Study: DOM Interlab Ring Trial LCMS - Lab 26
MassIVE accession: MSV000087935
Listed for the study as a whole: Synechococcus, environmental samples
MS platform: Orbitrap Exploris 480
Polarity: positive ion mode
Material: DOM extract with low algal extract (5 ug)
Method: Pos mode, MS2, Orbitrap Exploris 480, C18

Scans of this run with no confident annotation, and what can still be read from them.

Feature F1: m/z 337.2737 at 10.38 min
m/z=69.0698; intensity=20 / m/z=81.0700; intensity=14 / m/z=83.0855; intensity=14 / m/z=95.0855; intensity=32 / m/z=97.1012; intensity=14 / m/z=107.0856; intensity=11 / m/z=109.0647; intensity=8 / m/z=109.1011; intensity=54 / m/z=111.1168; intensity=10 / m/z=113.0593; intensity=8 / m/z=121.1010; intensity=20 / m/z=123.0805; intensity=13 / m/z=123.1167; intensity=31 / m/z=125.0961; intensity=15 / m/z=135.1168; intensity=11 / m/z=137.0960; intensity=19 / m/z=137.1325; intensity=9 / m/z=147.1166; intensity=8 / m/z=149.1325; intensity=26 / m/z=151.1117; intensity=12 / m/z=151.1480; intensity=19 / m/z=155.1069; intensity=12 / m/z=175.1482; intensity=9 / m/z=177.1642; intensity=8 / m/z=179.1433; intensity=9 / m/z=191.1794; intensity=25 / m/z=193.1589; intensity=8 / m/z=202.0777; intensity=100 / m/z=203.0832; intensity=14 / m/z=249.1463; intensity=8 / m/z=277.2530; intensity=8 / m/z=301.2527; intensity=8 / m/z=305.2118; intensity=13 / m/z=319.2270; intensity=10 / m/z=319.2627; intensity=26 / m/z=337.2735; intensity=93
Composition C21H37O3+; not identified further. Confidence 1.00.
Annotated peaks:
  69.0698 C5H9+
  81.0700 C6H9+
  83.0855 C6H11+
  95.0855 C7H11+
  97.1012 C7H13+
  107.0856 C8H11+
  109.0647 C7H9O+
  109.1011 C8H13+
  111.1168 C8H15+
  113.0593 C6H9O2+
  121.1010 C9H13+
  123.1167 C9H15+
  125.0961 C8H13O+
  135.1168 C10H15+
  137.0960 C9H13O+
  137.1325 C10H17+
  147.1166 C11H15+
  149.1325 C11H17+
  151.1117 C10H15O+
  151.1480 C11H19+
  155.1069 C9H15O2+
  175.1482 C13H19+
  177.1642 C13H21+
  179.1433 C12H19O+
  191.1794 C14H23+
  193.1589 C13H21O+
  277.2530 C19H33O+ (C2H4O2 lost)
  301.2527 C21H33O+ (2 H2O lost)
  319.2627 C21H35O2+ (H2O lost)
  337.2735 C21H37O3+ precursor

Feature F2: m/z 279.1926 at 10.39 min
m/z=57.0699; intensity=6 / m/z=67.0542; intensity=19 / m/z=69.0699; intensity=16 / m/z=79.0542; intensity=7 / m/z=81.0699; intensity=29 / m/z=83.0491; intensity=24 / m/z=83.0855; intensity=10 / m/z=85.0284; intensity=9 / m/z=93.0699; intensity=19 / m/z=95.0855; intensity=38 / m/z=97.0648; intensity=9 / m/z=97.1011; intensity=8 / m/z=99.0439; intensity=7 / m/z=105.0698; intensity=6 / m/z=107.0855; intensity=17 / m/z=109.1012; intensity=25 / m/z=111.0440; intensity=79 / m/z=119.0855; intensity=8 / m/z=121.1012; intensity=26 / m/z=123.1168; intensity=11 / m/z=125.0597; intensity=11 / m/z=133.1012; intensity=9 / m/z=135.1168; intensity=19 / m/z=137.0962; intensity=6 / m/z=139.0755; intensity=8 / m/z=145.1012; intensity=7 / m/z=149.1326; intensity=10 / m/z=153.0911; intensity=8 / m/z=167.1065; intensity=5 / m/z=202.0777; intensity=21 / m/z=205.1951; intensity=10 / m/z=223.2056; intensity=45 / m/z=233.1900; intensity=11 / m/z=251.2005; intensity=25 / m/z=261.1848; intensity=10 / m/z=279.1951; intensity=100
Best ion formula, uncertain: C17H27O3+. Confidence 0.80.
Annotated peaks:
  57.0699 C4H9+
  67.0542 C5H7+
  69.0699 C5H9+
  79.0542 C6H7+
  81.0699 C6H9+
  83.0491 C5H7O+
  83.0855 C6H11+
  85.0284 C4H5O2+
  93.0699 C7H9+
  95.0855 C7H11+
  97.0648 C6H9O+
  97.1011 C7H13+
  99.0439 C5H7O2+
  105.0698 C8H9+
  107.0855 C8H11+
  109.1012 C8H13+
  111.0440 C6H7O2+
  119.0855 C9H11+
  121.1012 C9H13+
  123.1168 C9H15+
  125.0597 C7H9O2+
  133.1012 C10H13+
  135.1168 C10H15+
  137.0962 C9H13O+
  139.0755 C8H11O2+
  145.1012 C11H13+
  149.1326 C11H17+
  153.0911 C9H13O2+
  167.1065 C10H15O2+
  205.1951 C15H25+ (C2H2O3 lost)
  223.2056 C15H27O+ (C2O2 lost)
  233.1900 C16H25O+ (CH2O2 lost)
  251.2005 C16H27O2+ (CO lost)
  261.1848 C17H25O2+ (H2O lost)
  279.1951 C17H27O3+ precursor

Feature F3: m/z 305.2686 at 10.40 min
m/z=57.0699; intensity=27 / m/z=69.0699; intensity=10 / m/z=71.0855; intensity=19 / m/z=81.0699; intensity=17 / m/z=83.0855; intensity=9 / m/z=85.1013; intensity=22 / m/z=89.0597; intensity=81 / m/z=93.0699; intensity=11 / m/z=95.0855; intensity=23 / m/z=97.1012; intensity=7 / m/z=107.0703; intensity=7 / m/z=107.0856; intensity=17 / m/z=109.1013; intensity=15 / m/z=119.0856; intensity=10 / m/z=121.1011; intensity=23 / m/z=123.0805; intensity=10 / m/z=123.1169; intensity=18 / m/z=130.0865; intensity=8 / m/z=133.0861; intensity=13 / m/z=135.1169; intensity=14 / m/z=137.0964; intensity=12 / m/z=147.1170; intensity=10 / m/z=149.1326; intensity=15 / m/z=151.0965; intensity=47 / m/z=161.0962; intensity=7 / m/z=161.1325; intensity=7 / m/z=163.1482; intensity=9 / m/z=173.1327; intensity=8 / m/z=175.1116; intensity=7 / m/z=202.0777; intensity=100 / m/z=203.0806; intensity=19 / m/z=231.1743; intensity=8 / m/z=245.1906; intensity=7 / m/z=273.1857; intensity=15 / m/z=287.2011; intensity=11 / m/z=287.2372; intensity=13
Best ion formula, uncertain: C17H37O4+. Confidence 0.64.
Candidates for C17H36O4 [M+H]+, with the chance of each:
  2-[2-(2-undecoxyethoxy)ethoxy]ethanol, CCCCCCCCCCCOCCOCCOCCO, p=20%
  2-[2-[2-(4-methyldecoxy)ethoxy]ethoxy]ethanol, CCCCCCC(C)CCCOCCOCCOCCO, p=10%
  2-[2-[2-(8-methyldecoxy)ethoxy]ethoxy]ethanol, CCC(C)CCCCCCCOCCOCCOCCO, p=4%
  2-[2-[2-(5-methyldecoxy)ethoxy]ethoxy]ethanol, CCCCCC(C)CCCCOCCOCCOCCO, p=3%
  2-[2-[2-(6-methyldecoxy)ethoxy]ethoxy]ethanol, CCCCC(C)CCCCCOCCOCCOCCO, p=3%
  none of these, p=60%
Annotated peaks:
  57.0699 C4H9+
  69.0699 C5H9+
  71.0855 C5H11+
  81.0699 C6H9+
  83.0855 C6H11+
  85.1013 C6H13+
  93.0699 C7H9+
  95.0855 C7H11+
  97.1012 C7H13+
  107.0703 C4H11O3+
  107.0856 C8H11+
  109.1013 C8H13+
  119.0856 C9H11+
  121.1011 C9H13+
  123.1169 C9H15+
  135.1169 C10H15+
  137.0964 C9H13O+
  147.1170 C11H15+
  149.1326 C11H17+
  151.0965 C6H15O4+
  161.1325 C12H17+
  163.1482 C12H19+

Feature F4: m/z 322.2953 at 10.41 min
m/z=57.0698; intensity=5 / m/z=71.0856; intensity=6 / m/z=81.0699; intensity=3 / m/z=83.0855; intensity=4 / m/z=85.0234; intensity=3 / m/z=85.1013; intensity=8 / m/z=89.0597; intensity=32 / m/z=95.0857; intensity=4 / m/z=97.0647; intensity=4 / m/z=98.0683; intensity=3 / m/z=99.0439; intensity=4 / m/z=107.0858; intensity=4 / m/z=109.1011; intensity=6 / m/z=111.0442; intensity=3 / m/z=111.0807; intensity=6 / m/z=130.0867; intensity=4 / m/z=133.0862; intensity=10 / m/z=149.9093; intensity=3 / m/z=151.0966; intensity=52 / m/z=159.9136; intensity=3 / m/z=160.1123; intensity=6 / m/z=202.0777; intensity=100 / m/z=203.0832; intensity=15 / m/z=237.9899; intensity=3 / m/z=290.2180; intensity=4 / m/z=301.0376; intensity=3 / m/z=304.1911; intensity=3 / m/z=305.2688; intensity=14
Best ion formula, uncertain: C17H40NO4+. Another ion of the same compound would help confirm this.

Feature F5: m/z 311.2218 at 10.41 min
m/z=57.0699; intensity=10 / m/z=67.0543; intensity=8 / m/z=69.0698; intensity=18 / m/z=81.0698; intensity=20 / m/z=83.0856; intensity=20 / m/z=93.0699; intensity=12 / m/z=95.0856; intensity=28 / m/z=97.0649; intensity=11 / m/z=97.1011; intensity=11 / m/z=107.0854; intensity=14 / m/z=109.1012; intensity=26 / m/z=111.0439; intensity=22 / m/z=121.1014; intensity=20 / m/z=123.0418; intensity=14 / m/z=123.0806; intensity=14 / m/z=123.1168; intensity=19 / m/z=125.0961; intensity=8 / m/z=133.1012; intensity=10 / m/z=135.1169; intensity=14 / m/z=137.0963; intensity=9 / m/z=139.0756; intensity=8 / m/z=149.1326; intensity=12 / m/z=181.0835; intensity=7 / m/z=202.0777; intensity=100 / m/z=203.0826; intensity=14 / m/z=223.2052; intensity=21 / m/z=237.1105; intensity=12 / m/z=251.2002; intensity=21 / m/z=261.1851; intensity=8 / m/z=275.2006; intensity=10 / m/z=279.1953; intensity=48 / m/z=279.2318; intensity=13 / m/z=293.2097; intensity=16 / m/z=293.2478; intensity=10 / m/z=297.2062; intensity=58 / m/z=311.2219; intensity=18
Composition C18H31O4+; not identified further. Confidence 0.99.
Annotated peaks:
  57.0699 C4H9+
  67.0543 C5H7+
  69.0698 C5H9+
  81.0698 C6H9+
  83.0856 C6H11+
  93.0699 C7H9+
  95.0856 C7H11+
  97.0649 C6H9O+
  97.1011 C7H13+
  107.0854 C8H11+
  109.1012 C8H13+
  111.0439 C6H7O2+
  121.1014 C9H13+
  123.1168 C9H15+
  125.0961 C8H13O+
  133.1012 C10H13+
  135.1169 C10H15+
  137.0963 C9H13O+
  139.0756 C8H11O2+
  149.1326 C11H17+
  223.2052 C15H27O+ (C3H4O3 lost)
  251.2002 C16H27O2+ (C2H4O2 lost)
  261.1851 C17H25O2+ (CH6O2 lost)
  275.2006 C18H27O2+ (2 H2O lost)
  279.1953 C17H27O3+ (CH4O lost)
  297.2062 C17H29O4+ (CH2 lost)
  311.2219 C18H31O4+ precursor

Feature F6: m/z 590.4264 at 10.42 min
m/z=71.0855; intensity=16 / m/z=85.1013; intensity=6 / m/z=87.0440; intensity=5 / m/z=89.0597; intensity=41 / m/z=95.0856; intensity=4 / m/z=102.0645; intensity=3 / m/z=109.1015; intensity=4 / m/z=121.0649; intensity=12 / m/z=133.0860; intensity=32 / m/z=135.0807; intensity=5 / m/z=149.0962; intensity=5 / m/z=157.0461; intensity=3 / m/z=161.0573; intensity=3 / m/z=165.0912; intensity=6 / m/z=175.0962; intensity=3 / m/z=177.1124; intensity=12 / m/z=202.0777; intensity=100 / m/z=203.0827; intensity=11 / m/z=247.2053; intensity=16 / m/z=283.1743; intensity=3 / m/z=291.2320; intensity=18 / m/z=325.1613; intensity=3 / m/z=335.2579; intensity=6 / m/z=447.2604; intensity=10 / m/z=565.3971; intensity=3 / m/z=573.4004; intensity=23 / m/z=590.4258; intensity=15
[M+NH4]+ of C31H56O9; a weak lead is CCCCCCCCCc1ccc(OCCOCCOCCOCCOCCOCCOCCOCCO)cc1 or something close to it. Confidence 0.52.
Candidates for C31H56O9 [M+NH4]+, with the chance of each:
  CCCCCCCCCc1ccc(OCCOCCOCCOCCOCCOCCOCCOCCO)cc1, p=34%
  CCCCCCC(C)(C)c1ccc(OCCOCCOCCOCCOCCOCCOCCOCCO)cc1, p=4%
  none of these, p=62%
Annotated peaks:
  71.0855 C5H11+
  85.1013 C6H13+
  87.0440 C4H7O2+
  121.0649 C8H9O+
  135.0807 C9H11O+
  149.0962 C10H13O+
  165.0912 C10H13O2+
  247.2053 C17H27O+
  291.2320 C19H31O2+
  573.4004 C31H57O9+ (NH3 lost)
  590.4258 C31H60NO9+ precursor

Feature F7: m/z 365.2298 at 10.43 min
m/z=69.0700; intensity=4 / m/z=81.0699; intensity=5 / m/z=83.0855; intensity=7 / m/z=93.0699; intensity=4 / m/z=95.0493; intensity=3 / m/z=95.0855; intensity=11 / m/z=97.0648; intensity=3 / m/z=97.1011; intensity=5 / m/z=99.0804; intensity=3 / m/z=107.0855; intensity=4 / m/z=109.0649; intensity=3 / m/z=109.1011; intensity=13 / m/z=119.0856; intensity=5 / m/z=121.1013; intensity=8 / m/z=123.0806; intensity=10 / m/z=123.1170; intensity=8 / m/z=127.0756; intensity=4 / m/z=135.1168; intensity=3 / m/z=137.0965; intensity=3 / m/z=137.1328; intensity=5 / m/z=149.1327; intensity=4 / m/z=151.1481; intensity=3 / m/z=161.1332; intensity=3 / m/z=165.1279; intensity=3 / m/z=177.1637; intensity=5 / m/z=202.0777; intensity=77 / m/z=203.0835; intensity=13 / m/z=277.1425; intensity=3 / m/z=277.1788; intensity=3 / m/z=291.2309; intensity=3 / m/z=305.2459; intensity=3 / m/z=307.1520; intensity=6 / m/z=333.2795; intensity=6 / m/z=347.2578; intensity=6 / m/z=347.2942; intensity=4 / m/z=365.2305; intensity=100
Best ion formula, uncertain: C19H34NaO5+.

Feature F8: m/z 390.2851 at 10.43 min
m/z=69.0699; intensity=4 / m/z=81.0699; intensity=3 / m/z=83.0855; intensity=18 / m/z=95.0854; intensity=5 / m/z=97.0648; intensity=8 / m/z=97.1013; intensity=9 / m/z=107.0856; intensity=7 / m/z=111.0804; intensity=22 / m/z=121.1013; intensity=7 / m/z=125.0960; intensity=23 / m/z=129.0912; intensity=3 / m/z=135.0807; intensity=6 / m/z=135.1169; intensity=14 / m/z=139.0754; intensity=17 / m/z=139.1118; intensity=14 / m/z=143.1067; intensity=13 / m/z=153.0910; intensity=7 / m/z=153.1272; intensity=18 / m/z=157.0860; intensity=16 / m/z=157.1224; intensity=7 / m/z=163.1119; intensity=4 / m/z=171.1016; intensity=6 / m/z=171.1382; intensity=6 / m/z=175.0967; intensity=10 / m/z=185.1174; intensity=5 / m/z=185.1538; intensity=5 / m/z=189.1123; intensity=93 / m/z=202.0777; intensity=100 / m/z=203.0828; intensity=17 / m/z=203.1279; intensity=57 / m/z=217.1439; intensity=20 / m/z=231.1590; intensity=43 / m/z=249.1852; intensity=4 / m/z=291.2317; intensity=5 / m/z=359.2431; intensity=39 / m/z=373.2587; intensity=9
C20H40NO6+; most likely C20H36O6 as [M+NH4]+. No structure assigned. Confidence 0.83.
Annotated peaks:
  69.0699 C5H9+
  83.0855 C6H11+
  95.0854 C7H11+
  97.0648 C6H9O+
  97.1013 C7H13+
  107.0856 C8H11+
  111.0804 C7H11O+
  121.1013 C9H13+
  125.0960 C8H13O+
  135.0807 C9H11O+
  135.1169 C10H15+
  139.0754 C8H11O2+
  139.1118 C9H15O+
  143.1067 C8H15O2+
  153.0910 C9H13O2+
  153.1272 C10H17O+
  157.0860 C8H13O3+
  157.1224 C9H17O2+
  171.1016 C9H15O3+
  171.1382 C10H19O2+
  175.0967 C8H15O4+
  185.1174 C10H17O3+
  185.1538 C11H21O2+
  189.1123 C9H17O4+
  203.1279 C10H19O4+
  217.1439 C11H21O4+
  231.1590 C12H23O4+
  291.2317 C19H31O2+ (CH9NO4 lost)
  359.2431 C19H35O6+ (CH5N lost)
  373.2587 C20H37O6+ (NH3 lost)
